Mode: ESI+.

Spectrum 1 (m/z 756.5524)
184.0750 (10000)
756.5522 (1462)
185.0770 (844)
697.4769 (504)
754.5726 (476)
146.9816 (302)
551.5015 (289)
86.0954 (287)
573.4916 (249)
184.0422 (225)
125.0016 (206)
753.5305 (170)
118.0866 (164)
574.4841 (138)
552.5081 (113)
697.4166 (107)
Tentatively the lipid PC 34:3 (C42H78NO8P, [M+H]+). This scan alone may not settle the call. tR 675 s.
Assigned peaks: 756.5522 C42H79NO8P+ precursor; 697.4769 C39H70O8P+

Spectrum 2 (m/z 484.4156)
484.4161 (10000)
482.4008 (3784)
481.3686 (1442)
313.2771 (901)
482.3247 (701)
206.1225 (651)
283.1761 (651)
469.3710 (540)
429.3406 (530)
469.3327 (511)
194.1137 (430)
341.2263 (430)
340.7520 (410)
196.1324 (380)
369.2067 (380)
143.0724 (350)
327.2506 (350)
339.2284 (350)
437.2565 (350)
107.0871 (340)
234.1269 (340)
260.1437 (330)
By mass alone: 107.0871 C8H11+. tR 555 s.

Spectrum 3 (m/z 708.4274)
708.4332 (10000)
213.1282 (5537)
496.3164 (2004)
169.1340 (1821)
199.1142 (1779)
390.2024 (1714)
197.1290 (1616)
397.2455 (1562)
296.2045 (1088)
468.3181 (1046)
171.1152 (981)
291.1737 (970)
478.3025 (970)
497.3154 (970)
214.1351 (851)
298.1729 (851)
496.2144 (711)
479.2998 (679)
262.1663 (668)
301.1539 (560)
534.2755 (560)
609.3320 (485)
[M+H]+ of C34H57N7O9; probably CC(C)C(NC(=O)C(NC(=O)C1CCCN1C(=O)C(N)C(C)O)C(C)C)C(=O)NC(C(=O)N1CCCC1C(=O)N1CCCC1C(=O)O)C(C)C or a near isomer. This scan alone may not settle the call. tR 178 s.
Assigned peaks: 708.4332 C34H58N7O9+ precursor; 609.3320 C28H45N6O9+; 496.2144 C20H30N7O8+; 298.1729 C9H24N5O6+; 214.1351 C13H16N3+; 213.1282 C15H17O+; 197.1290 C10H17N2O2+; 171.1152 C8H15N2O2+; 169.1340 C9H17N2O+
Chance of each structure for C34H57N7O9 [M+H]+: CC(C)C(NC(=O)C(NC(=O)C1CCCN1C(=O)C(N)C(C)O)C(C)C)C(=O)NC(C(=O)N1CCCC1C(=O)N1CCCC1C(=O)O)C(C)C, p=70%; none of these, p=30%

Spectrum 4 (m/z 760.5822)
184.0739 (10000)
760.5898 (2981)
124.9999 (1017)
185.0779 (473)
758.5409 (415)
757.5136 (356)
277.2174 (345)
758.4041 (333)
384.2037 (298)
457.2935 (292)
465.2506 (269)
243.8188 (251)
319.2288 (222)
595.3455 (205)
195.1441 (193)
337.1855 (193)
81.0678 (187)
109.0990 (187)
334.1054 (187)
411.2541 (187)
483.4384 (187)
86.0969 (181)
Tentatively the lipid PC 34:1 (C42H82NO8P, [M+H]+). This scan alone may not settle the call. tR 511 s.
Assigned peaks: 760.5898 C42H83NO8P+ precursor; 184.0739 C5H15NO4P+; 124.9999 C2H6O4P+

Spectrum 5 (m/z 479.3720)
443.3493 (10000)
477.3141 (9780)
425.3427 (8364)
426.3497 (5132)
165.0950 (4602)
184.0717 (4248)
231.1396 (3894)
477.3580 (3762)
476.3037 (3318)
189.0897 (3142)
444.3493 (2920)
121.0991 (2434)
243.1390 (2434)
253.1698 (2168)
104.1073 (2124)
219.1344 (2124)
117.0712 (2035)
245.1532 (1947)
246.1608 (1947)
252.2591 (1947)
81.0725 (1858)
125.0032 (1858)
Losses from the precursor: 2 H2O to 443.3493, 3 H2O to 425.3427. By mass alone: 104.1073 C5H14NO+. Commonly read as 104.1073 (choline), though other structures fit. tR 472 s.

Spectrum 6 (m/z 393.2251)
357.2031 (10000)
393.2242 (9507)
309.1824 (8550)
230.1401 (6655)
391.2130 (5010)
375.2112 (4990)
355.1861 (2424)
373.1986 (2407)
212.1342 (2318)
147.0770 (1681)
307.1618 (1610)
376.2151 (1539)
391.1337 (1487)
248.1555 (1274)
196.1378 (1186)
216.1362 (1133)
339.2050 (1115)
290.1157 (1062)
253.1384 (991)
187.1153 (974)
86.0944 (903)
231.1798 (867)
Tentative composition C17H33N2O8+. tR 112 s.
Assigned peaks: 393.2242 C17H33N2O8+ precursor; 375.2112 C17H31N2O7+; 357.2031 C17H29N2O6+; 339.2050 C15H31O8+; 309.1824 C16H25N2O4+; 253.1384 C9H21N2O6+; 230.1401 C11H20NO4+; 147.0770 C5H11N2O3+

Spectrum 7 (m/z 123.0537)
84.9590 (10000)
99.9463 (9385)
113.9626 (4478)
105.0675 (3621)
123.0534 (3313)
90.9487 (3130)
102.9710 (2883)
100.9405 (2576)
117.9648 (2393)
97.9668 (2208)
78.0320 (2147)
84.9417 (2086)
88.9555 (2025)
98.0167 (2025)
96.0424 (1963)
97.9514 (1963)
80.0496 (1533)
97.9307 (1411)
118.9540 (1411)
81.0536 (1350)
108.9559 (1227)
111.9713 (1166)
Tentative composition C4H8N2NaO+. Another ion of the same compound would help confirm this. Much of the strong signal is not assigned to this ion. tR 901 s.

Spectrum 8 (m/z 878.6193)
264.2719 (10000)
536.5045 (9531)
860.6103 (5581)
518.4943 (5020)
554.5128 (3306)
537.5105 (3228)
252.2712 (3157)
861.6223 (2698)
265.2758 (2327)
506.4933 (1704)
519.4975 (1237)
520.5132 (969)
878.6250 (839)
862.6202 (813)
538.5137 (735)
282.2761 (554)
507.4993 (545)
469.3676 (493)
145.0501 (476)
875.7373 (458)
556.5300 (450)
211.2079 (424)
Tentatively the lipid Hex2Cer 34:1;O3 (C46H87NO14, [M+H]+). tR 706 s.
Assigned peaks: 878.6250 C46H88NO14+ precursor; 860.6103 C46H86NO13+; 556.5300 C34H70NO4+; 554.5128 C34H68NO4+; 536.5045 C34H66NO3+; 520.5132 C34H66NO2+; 518.4943 C34H64NO2+; 506.4933 C33H64NO2+; 469.3676 C31H49O3+; 264.2719 C18H34N+; 252.2712 C17H34N+; 211.2079 C14H27O+; 145.0501 C6H9O4+

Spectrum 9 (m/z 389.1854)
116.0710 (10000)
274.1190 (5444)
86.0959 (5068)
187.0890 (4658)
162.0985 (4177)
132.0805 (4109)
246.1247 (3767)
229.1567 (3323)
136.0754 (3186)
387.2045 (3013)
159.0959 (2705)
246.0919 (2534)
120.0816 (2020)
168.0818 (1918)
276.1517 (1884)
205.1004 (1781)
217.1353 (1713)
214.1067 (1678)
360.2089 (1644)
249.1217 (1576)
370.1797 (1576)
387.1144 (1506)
By mass alone: 116.0710 C5H10NO2+, 86.0959 C5H12N+. Commonly read as 86.0959 (leucine or isoleucine immonium), though other structures fit. tR 156 s.

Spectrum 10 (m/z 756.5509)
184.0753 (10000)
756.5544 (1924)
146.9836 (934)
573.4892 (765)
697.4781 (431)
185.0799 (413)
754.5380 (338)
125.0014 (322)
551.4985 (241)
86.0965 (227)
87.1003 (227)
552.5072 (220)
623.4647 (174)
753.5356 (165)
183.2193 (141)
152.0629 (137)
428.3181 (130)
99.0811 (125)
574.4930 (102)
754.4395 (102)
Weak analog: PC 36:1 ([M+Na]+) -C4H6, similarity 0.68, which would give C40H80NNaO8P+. tR 618 s.

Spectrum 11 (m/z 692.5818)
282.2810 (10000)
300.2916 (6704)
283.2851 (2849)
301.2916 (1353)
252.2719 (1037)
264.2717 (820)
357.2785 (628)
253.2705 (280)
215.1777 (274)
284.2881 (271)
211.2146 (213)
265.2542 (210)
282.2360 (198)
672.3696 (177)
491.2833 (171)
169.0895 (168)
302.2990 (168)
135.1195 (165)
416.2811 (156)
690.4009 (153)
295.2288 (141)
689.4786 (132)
Candidate ion formulas, none certain: C42H78NO6+ (score 0.45, explains 79%). tR 415 s.

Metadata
Species: Mus musculus
Mass spectrometer: maXis
Preparation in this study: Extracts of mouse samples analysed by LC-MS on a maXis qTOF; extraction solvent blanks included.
Run details: model: MUP-uPA; genotype: Cd8a knockout
Dataset: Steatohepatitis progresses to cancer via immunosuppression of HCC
Keywords: HCC, NAFLD, NASH
